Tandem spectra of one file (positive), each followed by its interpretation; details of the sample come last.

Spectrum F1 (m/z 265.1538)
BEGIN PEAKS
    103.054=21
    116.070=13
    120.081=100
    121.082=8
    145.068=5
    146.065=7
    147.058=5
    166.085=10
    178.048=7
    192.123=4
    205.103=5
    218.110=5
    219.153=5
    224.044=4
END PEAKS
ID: C14H21N2O3+; most likely C14H20N2O3 as [M+H]+. No structure assigned. Likely class: Carboxylic acids and derivatives. A better scan would help confirm this. Elutes at 132 s.
Annotated peaks: 103.054 C8H7+; 116.070 C5H10NO2+; 120.081 C8H10N+

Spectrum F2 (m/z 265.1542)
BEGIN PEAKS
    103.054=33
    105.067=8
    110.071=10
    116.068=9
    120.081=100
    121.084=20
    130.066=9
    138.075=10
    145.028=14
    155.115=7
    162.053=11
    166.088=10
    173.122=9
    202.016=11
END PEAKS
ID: C14H21N2O3+; most likely C14H20N2O3 as [M+H]+. No structure assigned. Likely class: Carboxylic acids and derivatives. A better scan would help confirm this. Elutes at 130 s.
Annotated peaks: 103.054 C8H7+; 105.067 C3H9N2O2+; 120.081 C8H10N+; 130.066 C9H8N+; 145.028 C9H5O2+; 166.088 C9H12NO2+ (C5H9NO lost)

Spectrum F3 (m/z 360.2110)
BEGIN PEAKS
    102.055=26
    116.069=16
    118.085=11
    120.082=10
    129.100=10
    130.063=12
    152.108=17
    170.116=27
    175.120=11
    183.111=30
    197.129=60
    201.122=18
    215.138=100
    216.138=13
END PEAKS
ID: By mass alone: 120.082 C8H10N+, 102.055 C4H8NO2+. No formula scored well. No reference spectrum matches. Elutes at 152 s.

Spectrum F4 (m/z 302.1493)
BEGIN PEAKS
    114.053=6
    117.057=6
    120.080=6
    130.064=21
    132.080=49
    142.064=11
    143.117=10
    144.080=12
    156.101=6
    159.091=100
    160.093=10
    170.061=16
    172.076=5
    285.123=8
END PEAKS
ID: [M+H]+ of C16H19N3O3; probably trp-pro, NC(Cc1c[nH]c2ccccc12)C(=O)N1CCCC1C(=O)O or a near isomer. Likely class: Carboxylic acids and derivatives. Elutes at 193 s.
Chance of each structure for C16H19N3O3 [M+H]+: 0.81 trp-pro, NC(Cc1c[nH]c2ccccc12)C(=O)N1CCCC1C(=O)O; 0.19 not listed
Annotated peaks: 120.080 C8H10N+; 132.080 C9H10N+; 144.080 C10H10N+; 159.091 C10H11N2+; 170.061 C11H8NO+; 172.076 C11H10NO+; 285.123 C16H17N2O3+ (NH3 lost)

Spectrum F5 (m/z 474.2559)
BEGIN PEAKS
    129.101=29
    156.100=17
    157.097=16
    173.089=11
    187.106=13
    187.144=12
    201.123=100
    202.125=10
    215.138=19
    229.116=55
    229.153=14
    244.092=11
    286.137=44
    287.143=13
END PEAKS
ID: Best ion formula, uncertain: C20H36N5O8+. A better scan would help confirm this. Elutes at 160 s.
Annotated peaks: 187.144 C9H19N2O2+; 229.116 C5H17N4O6+; 286.137 C7H20N5O7+

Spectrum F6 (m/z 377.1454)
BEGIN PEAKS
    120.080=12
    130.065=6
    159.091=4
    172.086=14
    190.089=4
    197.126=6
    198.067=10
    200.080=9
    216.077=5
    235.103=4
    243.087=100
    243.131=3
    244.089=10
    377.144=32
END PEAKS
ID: Likely Riboflavin, Cc1cc2nc3c(=O)[nH]c(=O)nc-3n(CC(O)C(O)C(O)CO)c2cc1C (C17H20N4O6, [M+H]+). Likely class: Pteridines and derivatives. Elutes at 191 s.
Chance of each structure for C17H20N4O6 [M+H]+: 0.89 Riboflavin, Cc1cc2nc3c(=O)[nH]c(=O)nc-3n(CC(O)C(O)C(O)CO)c2cc1C; 0.11 not listed
Annotated peaks: 130.065 C9H8N+; 172.086 C10H10N3+; 198.067 C11H8N3O+; 216.077 C11H10N3O2+; 377.144 C17H21N4O6+ (precursor)

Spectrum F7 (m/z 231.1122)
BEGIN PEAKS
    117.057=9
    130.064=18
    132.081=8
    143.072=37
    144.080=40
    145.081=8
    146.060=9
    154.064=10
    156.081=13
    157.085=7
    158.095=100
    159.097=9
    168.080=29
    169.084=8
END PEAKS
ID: Best ion formula, uncertain: C13H15N2O2+. A better scan would help confirm this. Elutes at 132 s.

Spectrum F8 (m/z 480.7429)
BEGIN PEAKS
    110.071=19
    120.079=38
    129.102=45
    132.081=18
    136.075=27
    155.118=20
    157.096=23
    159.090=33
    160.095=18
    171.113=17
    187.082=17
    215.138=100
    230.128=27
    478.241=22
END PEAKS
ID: By mass alone: 132.081 C9H10N+. No formula scored well. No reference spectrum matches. Elutes at 196 s.

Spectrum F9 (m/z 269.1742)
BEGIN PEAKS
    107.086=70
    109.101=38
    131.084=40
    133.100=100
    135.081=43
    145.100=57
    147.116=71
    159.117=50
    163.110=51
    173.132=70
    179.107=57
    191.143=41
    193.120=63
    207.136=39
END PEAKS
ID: Ion formula C15H25O4+; adduct and structure open. Elutes at 172 s.

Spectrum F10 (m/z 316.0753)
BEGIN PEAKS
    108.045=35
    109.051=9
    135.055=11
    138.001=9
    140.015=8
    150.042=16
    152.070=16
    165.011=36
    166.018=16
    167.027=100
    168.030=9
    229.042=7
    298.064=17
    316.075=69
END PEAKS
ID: C15H14N3O3S+; most likely C15H13N3O3S as [M+H]+. No structure assigned. Elutes at 159 s.
Annotated peaks: 108.045 C6H6NO+; 135.055 C7H7N2O+; 138.001 C6H4NOS+; 152.070 C8H10NO2+; 165.011 C7H5N2OS+; 167.027 C7H7N2OS+; 298.064 C15H12N3O2S+ (H2O lost); 316.075 C15H14N3O3S+ (precursor)

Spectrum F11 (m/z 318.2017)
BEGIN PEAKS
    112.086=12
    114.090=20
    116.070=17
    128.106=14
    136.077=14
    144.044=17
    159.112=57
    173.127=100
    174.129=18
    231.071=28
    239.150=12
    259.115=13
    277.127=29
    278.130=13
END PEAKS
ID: Best ion formula, uncertain: C14H28N3O5+. A better scan would help confirm this. Elutes at 147 s.

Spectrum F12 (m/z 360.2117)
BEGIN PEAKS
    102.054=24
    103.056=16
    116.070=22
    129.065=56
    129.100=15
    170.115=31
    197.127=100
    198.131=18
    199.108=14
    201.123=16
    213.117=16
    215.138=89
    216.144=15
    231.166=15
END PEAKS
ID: Best ion formula, uncertain: C16H30N3O6+. A better scan would help confirm this. Elutes at 129 s.

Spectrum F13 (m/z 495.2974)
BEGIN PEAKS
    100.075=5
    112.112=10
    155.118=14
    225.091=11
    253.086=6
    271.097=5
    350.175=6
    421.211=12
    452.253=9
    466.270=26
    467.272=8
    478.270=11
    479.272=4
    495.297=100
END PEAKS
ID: C28H39N4O4+; most likely C28H38N4O4 as [M+H]+. No structure assigned. Likely class: Macrolactams. Elutes at 184 s.
Chance of each structure for C28H38N4O4 [M+H]+: 0.17 O=C1CC2NCCCNCCCCN(CCCN1)C(=O)CCc1ccc(O)c(c1)Oc1ccc2cc1 (in silico); 0.83 not listed
Annotated peaks: 100.075 C5H10NO+; 112.112 C7H14N+; 155.118 C8H15N2O+; 350.175 C22H24NO3+; 421.211 C25H29N2O4+ (C3H10N2 lost); 452.253 C26H34N3O4+ (C2H5N lost); 466.270 C27H36N3O4+ (CH3N lost); 478.270 C28H36N3O4+ (NH3 lost); 495.297 C28H39N4O4+ (precursor)

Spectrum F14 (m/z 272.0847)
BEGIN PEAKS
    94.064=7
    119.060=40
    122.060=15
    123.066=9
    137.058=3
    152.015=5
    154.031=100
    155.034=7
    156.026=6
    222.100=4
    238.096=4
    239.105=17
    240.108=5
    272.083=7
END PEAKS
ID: Tentatively Cc1c(CSc2nc3ccccc3[nH]2)[nH]ccc1=O (C14H13N3OS, [M+H]+). Likely class: Benzimidazoles. Elutes at 196 s.
Chance of each structure for C14H13N3OS [M+H]+: 0.69 Cc1c(CSc2nc3ccccc3[nH]2)[nH]ccc1=O; 0.31 not listed
Annotated peaks: 119.060 C7H7N2+; 122.060 C7H8NO+; 154.031 C7H8NOS+

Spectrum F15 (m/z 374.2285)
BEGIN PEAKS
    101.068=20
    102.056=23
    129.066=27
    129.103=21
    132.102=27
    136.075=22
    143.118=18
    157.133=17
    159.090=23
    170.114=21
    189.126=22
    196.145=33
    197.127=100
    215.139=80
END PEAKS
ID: Best ion formula, uncertain: C17H32N3O6+. A better scan would help confirm this. Elutes at 206 s.
Chance of each structure for C17H31N3O6 [M+H]+: 0.06 Glu-Leu-Leu, CC(C)CC(NC(=O)C(CC(C)C)NC(=O)C(N)CCC(=O)O)C(=O)O; 0.04 Glu-Leu-Ile, CCC(C)C(NC(=O)C(CC(C)C)NC(=O)C(N)CCC(=O)O)C(=O)O; 0.04 CC(C)CC(NC(=O)C(CC(C)C)NC(=O)CCC(N)C(=O)O)C(=O)O; 0.04 Glu-Ile-Leu, CCC(C)C(NC(=O)C(N)CCC(=O)O)C(=O)NC(CC(C)C)C(=O)O; 0.82 not listed
Annotated peaks: 102.056 C4H8NO2+; 129.066 C5H9N2O2+; 129.103 C6H13N2O+; 132.102 C6H14NO2+; 136.075 C8H10NO+; 143.118 C7H15N2O+; 157.133 C8H17N2O+; 189.126 C8H17N2O3+; 196.145 C10H18N3O+; 197.127 C10H17N2O2+; 215.139 C10H19N2O3+

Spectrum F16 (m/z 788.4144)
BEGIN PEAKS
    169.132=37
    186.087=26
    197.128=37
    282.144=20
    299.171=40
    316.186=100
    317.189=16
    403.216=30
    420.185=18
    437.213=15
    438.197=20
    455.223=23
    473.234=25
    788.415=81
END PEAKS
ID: Best ion formula, uncertain: C33H58N9O13+. Elutes at 196 s.

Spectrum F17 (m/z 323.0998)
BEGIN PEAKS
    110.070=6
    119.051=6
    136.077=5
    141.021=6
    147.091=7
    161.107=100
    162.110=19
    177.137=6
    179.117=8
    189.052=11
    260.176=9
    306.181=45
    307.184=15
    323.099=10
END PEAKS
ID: C16H16N2NaO4+; most likely C16H16N2O4 as [M+Na]+. No structure assigned. This ion alone may not settle the call. Elutes at 171 s.
Annotated peaks: 136.077 C8H10NO+; 161.107 C10H13N2+; 189.052 C9H10NaO3+; 323.099 C16H16N2NaO4+ (precursor)

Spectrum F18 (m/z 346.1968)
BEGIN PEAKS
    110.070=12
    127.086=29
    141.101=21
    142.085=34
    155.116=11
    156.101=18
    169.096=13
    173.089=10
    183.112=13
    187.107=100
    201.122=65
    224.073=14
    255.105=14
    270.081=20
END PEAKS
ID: Best ion formula, uncertain: C15H28N3O6+. A better scan would help confirm this. Elutes at 161 s.

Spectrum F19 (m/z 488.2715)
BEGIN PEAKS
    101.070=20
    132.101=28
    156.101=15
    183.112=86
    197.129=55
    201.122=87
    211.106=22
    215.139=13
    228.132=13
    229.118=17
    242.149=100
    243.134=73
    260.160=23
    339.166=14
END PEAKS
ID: C21H38N5O8+; most likely C21H37N5O8 as [M+H]+. No structure assigned. A better scan would help confirm this. Elutes at 191 s.
Annotated peaks: 197.129 C10H17N2O2+; 215.139 C10H19N2O3+; 228.132 C5H18N5O5+; 243.134 C11H19N2O4+; 260.160 C11H22N3O4+; 339.166 C15H23N4O5+

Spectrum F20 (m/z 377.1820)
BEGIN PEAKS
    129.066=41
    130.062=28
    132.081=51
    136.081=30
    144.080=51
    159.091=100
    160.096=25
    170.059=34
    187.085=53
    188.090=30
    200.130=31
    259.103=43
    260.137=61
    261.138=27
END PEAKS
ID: Tentatively CC(NC(=O)C(Cc1c[nH]c2ccccc12)NC(=O)C(N)C(C)O)C(=O)O or a related isomer (C18H24N4O5, [M+H]+). A better scan would help confirm this. Elutes at 137 s.
Chance of each structure for C18H24N4O5 [M+H]+: 0.30 CC(NC(=O)C(Cc1c[nH]c2ccccc12)NC(=O)C(N)C(C)O)C(=O)O; 0.70 not listed
Annotated peaks: 129.066 C5H9N2O2+; 130.062 C4H8N3O2+; 132.081 C9H10N+; 144.080 C10H10N+; 159.091 C10H11N2+; 200.130 C10H18NO3+; 259.103 C9H15N4O5+

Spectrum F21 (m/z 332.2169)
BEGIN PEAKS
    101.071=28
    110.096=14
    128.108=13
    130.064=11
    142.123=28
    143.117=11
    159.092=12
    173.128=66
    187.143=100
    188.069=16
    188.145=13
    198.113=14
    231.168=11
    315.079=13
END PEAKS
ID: C15H30N3O5+; most likely C15H29N3O5 as [M+H]+. No structure assigned. A better scan would help confirm this. Elutes at 144 s.
Annotated peaks: 101.071 C4H9N2O+; 110.096 C7H12N+; 128.108 C7H14NO+; 142.123 C8H16NO+; 159.092 C10H11N2+; 173.128 C8H17N2O2+; 187.143 C9H19N2O2+; 198.113 C10H16NO3+

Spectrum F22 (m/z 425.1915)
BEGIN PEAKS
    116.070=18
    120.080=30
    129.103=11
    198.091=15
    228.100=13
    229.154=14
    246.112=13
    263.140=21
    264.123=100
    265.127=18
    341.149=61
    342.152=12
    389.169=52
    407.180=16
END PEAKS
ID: Best ion formula, uncertain: C20H29N2O8+. Elutes at 176 s.
Chance of each structure for C20H28N2O8 [M+H]+: 0.17 O=C(CNC(Cc1ccccc1)C(=O)N1CCCC1C(=O)O)C(O)C(O)C(O)CO (in silico); 0.83 not listed
Annotated peaks: 120.080 C8H10N+; 129.103 C6H13N2O+; 198.091 C13H12NO+; 229.154 C11H21N2O3+; 246.112 C14H16NO3+; 263.140 C14H19N2O3+; 264.123 C14H18NO4+; 341.149 C19H21N2O4+ (CH8O4 lost); 389.169 C20H25N2O6+ (2 H2O lost); 407.180 C20H27N2O7+ (H2O lost)

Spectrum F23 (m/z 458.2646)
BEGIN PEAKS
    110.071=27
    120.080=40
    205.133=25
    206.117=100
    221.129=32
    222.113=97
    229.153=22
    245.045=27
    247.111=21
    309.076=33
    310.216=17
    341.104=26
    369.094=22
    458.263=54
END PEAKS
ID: C25H36N3O5+; most likely C25H35N3O5 as [M+H]+. No structure assigned. Likely class: Phenols. A better scan would help confirm this. Elutes at 204 s.
Annotated peaks: 110.071 C5H8N3+; 120.080 C8H10N+; 205.133 C12H17N2O+; 206.117 C12H16NO2+; 221.129 C12H17N2O2+; 222.113 C12H16NO3+; 245.045 C13H9O5+; 458.263 C25H36N3O5+ (precursor)

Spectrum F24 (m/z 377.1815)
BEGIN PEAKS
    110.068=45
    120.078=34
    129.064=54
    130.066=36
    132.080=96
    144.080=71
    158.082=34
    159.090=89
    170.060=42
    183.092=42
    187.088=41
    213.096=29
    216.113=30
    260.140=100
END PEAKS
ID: Best ion formula, uncertain: C18H25N4O5+. A better scan would help confirm this. Elutes at 132 s.
Chance of each structure for C18H24N4O5 [M+H]+: 0.26 CC(NC(=O)C(Cc1c[nH]c2ccccc12)NC(=O)C(N)C(C)O)C(=O)O; 0.74 not listed
Annotated peaks: 130.066 C9H8N+; 132.080 C9H10N+; 158.082 C7H12NO3+; 170.060 C11H8NO+; 183.092 C12H11N2+; 187.088 C11H11N2O+; 216.113 C12H14N3O+; 260.140 C14H18N3O2+

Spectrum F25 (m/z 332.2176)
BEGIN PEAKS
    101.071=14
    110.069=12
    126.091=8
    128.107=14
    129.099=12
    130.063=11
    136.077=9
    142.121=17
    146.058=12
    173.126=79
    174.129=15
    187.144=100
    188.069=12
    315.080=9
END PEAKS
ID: C15H30N3O5+; most likely C15H29N3O5 as [M+H]+. No structure assigned. A better scan would help confirm this. Elutes at 145 s.
Annotated peaks: 101.071 C4H9N2O+; 126.091 C7H12NO+; 128.107 C7H14NO+; 136.077 C8H10NO+; 187.144 C9H19N2O2+

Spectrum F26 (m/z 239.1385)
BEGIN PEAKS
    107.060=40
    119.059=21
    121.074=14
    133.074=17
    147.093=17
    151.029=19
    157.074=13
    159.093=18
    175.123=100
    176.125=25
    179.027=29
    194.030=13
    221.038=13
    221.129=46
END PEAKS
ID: C12H19N2O3+; most likely C12H18N2O3 as [M+H]+. No structure assigned. A better scan would help confirm this. Elutes at 157 s.
Annotated peaks: 107.060 C6H7N2+; 147.093 C9H11N2+ (C3H8O3 lost); 159.093 C10H11N2+ (C2H8O3 lost); 175.123 C11H15N2+ (CH2O2 + H2O lost); 221.129 C12H17N2O2+ (H2O lost)

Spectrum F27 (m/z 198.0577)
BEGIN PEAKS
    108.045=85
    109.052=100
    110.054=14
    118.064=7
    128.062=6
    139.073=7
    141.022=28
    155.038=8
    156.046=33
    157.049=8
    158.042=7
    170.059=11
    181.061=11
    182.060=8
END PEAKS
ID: Ion formula C9H12NO2S+; adduct and structure open. A better scan would help confirm this. Elutes at 168 s.
Annotated peaks: 108.045 C6H6NO+ (C3H6OS lost)

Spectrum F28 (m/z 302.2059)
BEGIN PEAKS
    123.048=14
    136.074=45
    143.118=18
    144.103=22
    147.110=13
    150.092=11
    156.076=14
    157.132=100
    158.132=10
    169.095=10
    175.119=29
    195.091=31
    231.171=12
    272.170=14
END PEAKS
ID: No formula scored well. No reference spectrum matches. Elutes at 153 s.

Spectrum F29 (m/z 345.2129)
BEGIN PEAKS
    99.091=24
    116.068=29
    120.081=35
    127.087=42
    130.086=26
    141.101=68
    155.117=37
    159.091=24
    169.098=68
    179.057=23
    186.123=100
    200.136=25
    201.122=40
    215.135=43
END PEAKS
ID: Best ion formula, uncertain: C15H29N4O5+. A better scan would help confirm this. Elutes at 130 s.
Annotated peaks: 99.091 C5H11N2+; 120.081 C8H10N+; 127.087 C6H11N2O+; 141.101 C7H13N2O+; 155.117 C8H15N2O+; 159.091 C10H11N2+; 169.098 C8H13N2O2+; 179.057 C7H7N4O2+; 186.123 C8H16N3O2+; 201.122 C9H17N2O3+

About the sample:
Listed for the study as a whole: Homo sapiens, Rattus norvegicus
Instrument: maXis
Preparation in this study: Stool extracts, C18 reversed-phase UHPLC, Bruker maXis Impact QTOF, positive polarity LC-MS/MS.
Material: stool
Method: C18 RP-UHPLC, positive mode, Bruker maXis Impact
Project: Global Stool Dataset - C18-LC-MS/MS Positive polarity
